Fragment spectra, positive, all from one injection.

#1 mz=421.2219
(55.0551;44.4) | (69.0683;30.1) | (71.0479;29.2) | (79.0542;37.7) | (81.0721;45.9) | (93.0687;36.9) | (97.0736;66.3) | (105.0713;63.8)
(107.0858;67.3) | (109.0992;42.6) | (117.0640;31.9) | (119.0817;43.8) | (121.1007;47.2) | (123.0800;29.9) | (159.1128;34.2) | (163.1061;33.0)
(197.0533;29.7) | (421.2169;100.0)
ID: Low-mass fragments fit 163.1061 C6H15N2O3+, 121.1007 C9H13+, 117.0640 C4H9N2O2+, 107.0858 C8H11+, 79.0542 C6H7+, 69.0683 C5H9+, 55.0551 C4H7+. Formula: undetermined. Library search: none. RT = 26.3 min

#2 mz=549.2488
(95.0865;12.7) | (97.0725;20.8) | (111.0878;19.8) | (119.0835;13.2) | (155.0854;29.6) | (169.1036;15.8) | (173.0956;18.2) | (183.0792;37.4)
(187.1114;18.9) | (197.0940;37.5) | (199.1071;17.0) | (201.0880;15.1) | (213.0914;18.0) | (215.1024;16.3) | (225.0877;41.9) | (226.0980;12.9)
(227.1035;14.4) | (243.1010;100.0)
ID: Low-mass fragments fit 155.0854 C12H11+. Formula: undetermined. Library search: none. RT = 26.7 min

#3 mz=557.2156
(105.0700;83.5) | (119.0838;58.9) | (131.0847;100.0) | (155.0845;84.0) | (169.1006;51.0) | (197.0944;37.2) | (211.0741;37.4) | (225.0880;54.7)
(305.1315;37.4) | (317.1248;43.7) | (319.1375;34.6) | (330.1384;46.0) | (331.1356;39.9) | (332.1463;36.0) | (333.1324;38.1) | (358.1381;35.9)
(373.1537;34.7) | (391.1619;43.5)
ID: Low-mass fragments fit 169.1006 C13H13+, 155.0845 C12H11+, 131.0847 C10H11+, 105.0700 C8H9+. Candidate ion formulas, none certain: C28H38NaO8S+ 0.12. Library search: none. RT = 26.8 min

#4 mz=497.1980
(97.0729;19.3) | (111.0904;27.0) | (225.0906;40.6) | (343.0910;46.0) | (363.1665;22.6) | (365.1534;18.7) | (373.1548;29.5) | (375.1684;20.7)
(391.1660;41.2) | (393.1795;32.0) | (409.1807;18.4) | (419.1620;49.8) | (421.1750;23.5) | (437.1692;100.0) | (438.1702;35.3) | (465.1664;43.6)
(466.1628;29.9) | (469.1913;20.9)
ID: Neutral losses: C5H8O4 to 365.1534. Formula: undetermined. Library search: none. RT = 26.8 min

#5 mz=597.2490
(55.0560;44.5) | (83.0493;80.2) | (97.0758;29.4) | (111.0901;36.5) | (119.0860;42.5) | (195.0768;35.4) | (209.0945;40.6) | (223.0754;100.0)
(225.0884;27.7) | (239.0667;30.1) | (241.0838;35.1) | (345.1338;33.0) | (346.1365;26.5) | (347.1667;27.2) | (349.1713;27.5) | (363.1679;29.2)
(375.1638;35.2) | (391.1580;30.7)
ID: Low-mass fragments fit 119.0860 C9H11+, 97.0758 C5H9N2+. Formula: undetermined. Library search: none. RT = 26.8 min

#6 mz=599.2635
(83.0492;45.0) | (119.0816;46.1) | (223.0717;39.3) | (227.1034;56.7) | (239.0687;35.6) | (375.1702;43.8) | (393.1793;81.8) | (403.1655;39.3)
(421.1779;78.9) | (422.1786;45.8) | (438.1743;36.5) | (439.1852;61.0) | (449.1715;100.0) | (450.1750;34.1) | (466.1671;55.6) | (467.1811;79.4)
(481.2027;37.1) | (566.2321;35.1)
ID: Formula: undetermined. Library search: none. RT = 26.8 min

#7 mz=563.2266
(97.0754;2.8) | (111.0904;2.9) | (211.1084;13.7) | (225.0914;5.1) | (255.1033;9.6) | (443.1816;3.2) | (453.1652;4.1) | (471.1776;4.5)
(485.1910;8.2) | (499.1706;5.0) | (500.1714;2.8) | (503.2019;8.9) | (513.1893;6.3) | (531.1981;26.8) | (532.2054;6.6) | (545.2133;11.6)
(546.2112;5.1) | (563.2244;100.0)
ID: Neutral losses: H2O to 545.2133, CH4O to 531.1981. Low-mass fragments fit 97.0754 C5H9N2+. Candidate ion formulas, none certain: C33H31N4O5+ 0.16. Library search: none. RT = 27.0 min

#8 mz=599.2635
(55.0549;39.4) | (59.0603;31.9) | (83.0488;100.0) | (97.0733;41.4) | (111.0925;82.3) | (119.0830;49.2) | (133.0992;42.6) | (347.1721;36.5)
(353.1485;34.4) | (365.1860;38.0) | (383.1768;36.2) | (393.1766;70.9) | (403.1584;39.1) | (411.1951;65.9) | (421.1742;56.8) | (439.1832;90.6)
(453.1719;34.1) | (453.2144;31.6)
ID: Low-mass fragments fit 59.0603 C2H7N2+, 55.0549 C4H7+. Formula: undetermined. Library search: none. RT = 27.7 min

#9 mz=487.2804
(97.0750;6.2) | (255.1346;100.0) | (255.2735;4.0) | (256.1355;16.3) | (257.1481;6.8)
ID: Tentative composition C30H40NaO4+. RT = 28.1 min.
Fragment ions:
  255.1346 C15H20NaO2+
  257.1481 C15H22NaO2+

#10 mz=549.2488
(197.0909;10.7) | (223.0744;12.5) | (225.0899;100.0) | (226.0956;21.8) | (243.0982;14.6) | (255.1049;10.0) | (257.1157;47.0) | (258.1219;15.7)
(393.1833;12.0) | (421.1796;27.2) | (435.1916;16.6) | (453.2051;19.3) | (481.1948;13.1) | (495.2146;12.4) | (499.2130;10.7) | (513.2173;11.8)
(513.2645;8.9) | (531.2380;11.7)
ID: Neutral losses: H2O to 531.2380, 3 H2O to 495.2146. Formula: undetermined. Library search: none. RT = 28.2 min

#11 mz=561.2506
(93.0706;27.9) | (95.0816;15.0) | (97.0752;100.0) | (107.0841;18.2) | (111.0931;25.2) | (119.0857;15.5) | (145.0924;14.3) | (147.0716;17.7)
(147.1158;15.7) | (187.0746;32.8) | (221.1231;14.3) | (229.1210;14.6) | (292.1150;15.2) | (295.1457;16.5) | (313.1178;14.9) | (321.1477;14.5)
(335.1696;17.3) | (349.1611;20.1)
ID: Low-mass fragments fit 147.1158 C11H15+, 119.0857 C9H11+, 97.0752 C5H9N2+, 93.0706 C7H9+. Formula: undetermined. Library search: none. RT = 28.4 min

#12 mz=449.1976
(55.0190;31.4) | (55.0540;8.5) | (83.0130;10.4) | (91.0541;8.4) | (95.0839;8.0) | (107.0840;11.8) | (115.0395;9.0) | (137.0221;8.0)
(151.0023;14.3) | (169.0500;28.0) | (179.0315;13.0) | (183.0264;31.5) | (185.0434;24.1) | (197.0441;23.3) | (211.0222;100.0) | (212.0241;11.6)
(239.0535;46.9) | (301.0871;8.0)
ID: Low-mass fragments fit 91.0541 C7H7+, 83.0130 C4H3O2+, 55.0540 C4H7+. Candidate ion formulas, none certain: C18H34NaO11+ 0.16. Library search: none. RT = 28.4 min

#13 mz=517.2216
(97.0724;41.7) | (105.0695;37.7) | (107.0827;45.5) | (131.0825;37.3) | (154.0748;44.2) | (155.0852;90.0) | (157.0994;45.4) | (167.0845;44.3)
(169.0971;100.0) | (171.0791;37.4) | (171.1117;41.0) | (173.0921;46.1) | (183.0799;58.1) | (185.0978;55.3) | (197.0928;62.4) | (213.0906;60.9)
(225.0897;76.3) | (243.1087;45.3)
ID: Low-mass fragments fit 155.0852 C12H11+, 105.0695 C8H9+. Formula: undetermined. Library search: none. RT = 28.5 min

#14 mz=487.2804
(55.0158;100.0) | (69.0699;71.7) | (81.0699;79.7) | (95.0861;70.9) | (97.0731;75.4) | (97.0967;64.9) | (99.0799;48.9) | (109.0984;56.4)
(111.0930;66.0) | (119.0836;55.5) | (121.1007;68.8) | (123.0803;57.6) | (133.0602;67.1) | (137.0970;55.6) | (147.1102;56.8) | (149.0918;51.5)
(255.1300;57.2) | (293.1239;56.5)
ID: Tentative composition C30H40NaO4+. This scan alone may not settle the call. RT = 28.5 min.
Fragment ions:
  55.0158 CH4NaO+
  69.0699 C5H9+
  81.0699 C6H9+
  95.0861 C7H11+
  99.0799 C6H11O+
  121.1007 C9H13+
  123.0803 C8H11O+
  149.0918 C8H14NaO+

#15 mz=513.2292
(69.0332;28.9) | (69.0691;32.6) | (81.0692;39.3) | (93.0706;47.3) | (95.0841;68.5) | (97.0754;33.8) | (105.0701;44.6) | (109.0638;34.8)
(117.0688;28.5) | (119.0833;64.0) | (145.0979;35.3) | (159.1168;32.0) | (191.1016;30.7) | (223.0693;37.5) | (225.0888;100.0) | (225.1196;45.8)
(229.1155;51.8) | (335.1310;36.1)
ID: Low-mass fragments fit 159.1168 C12H15+, 105.0701 C8H9+, 97.0754 C5H9N2+, 93.0706 C7H9+, 81.0692 C6H9+, 69.0691 C5H9+. Formula: undetermined. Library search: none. RT = 28.6 min

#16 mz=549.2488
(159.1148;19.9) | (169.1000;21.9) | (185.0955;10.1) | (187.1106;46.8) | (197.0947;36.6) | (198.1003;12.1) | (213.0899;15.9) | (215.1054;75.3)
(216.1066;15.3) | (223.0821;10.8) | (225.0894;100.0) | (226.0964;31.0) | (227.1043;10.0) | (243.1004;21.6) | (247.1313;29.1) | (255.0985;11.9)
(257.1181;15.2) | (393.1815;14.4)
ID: Tentative composition C32H37O8+. RT = 28.7 min.
Fragment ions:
  159.1148 C12H15+
  169.1000 C13H13+
  185.0955 C13H13O+
  187.1106 C13H15O+
  197.0947 C14H13O+
  213.0899 C14H13O2+
  215.1054 C14H15O2+
  225.0894 C15H13O2+
  226.0964 C15H14O2+•
  227.1043 C15H15O2+
  243.1004 C15H15O3+
  247.1313 C15H19O3+
  255.0985 C16H15O3+

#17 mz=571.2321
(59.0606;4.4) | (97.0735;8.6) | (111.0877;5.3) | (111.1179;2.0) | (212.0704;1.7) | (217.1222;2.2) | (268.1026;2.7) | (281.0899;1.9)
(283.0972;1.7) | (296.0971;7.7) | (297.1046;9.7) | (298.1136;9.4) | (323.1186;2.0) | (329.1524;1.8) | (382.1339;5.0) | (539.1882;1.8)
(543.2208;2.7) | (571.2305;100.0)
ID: Low-mass fragments fit 59.0606 C2H7N2+. Formula: undetermined. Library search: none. RT = 28.8 min

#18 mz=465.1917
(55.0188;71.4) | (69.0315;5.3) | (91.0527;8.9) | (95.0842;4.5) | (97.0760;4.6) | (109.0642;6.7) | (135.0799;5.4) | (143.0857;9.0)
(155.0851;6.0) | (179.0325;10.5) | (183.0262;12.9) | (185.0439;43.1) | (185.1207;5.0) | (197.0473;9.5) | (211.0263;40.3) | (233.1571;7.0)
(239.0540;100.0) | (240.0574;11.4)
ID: Low-mass fragments fit 155.0851 C12H11+, 143.0857 C11H11+, 55.0188 C3H3O+. Formula: undetermined. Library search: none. RT = 29.5 min

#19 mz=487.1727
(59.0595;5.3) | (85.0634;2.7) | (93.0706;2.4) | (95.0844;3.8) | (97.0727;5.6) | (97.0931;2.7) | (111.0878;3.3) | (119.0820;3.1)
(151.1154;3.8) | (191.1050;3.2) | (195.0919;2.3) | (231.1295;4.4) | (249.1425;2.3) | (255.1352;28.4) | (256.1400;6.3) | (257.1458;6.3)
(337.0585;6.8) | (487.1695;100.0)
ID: Low-mass fragments fit 93.0706 C7H9+, 59.0595 C2H7N2+. Formula: undetermined. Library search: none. RT = 29.5 min

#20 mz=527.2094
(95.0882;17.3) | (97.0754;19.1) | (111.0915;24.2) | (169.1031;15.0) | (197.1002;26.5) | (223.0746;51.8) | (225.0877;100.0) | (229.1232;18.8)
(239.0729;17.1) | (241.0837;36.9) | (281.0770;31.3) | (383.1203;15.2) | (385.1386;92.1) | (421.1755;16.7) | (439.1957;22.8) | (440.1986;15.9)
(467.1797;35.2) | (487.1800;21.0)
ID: Low-mass fragments fit 111.0915 C6H11N2+, 97.0754 C5H9N2+. Formula: undetermined. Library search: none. RT = 30.2 min

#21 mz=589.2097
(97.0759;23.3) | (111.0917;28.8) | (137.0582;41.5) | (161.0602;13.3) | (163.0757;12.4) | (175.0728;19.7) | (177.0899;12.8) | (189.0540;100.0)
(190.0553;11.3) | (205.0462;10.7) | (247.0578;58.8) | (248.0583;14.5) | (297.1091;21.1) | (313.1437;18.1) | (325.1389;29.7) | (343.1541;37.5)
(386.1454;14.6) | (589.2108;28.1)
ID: Low-mass fragments fit 111.0917 C6H11N2+, 97.0759 C5H9N2+. Candidate ion formulas, none certain: C31H33N4O6S+ 0.28. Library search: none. RT = 30.4 min

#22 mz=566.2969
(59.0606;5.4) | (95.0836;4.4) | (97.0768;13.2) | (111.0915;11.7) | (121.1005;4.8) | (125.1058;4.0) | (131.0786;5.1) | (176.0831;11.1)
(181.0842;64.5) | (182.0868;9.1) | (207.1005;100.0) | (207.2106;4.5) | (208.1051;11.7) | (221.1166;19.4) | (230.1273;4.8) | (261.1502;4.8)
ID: Low-mass fragments fit 111.0915 C6H11N2+, 97.0768 C5H9N2+, 59.0606 C2H7N2+. Formula: undetermined. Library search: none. RT = 30.6 min

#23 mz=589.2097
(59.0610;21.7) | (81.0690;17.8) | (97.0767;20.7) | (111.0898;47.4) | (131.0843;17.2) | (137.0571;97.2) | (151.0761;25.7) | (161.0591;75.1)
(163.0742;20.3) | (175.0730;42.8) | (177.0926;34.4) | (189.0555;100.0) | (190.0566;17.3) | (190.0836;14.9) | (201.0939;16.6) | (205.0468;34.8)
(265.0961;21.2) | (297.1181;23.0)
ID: Low-mass fragments fit 97.0767 C5H9N2+, 81.0690 C6H9+, 59.0610 C2H7N2+. Formula: undetermined. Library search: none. RT = 30.9 min

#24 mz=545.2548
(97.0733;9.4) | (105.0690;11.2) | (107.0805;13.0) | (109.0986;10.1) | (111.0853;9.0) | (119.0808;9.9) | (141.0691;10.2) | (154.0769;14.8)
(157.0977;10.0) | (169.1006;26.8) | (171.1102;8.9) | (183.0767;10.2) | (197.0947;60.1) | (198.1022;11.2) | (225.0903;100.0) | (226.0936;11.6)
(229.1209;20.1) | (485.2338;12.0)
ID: Neutral losses: C2H4O2 to 485.2338. Low-mass fragments fit 169.1006 C13H13+, 141.0691 C11H9+, 107.0805 C3H11N2O2+, 105.0690 C8H9+. Formula: undetermined. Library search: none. RT = 31.3 min

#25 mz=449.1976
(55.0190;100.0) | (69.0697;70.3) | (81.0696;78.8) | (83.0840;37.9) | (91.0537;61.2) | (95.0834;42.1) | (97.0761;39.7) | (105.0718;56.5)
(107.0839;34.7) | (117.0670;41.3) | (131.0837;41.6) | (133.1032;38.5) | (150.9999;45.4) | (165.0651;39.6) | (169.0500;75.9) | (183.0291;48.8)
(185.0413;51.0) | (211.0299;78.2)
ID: Low-mass fragments fit 97.0761 C5H9N2+, 91.0537 C7H7+, 83.0840 C6H11+, 81.0696 C6H9+, 69.0697 C5H9+. Possible markers: 91.0537 (benzyl or tropylium). Formula: undetermined. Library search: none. RT = 31.5 min

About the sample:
Source: Sarcandra hainanensis
Acquired on: 6520B Q-TOF LC/MS
Sample: material: plant extract
Data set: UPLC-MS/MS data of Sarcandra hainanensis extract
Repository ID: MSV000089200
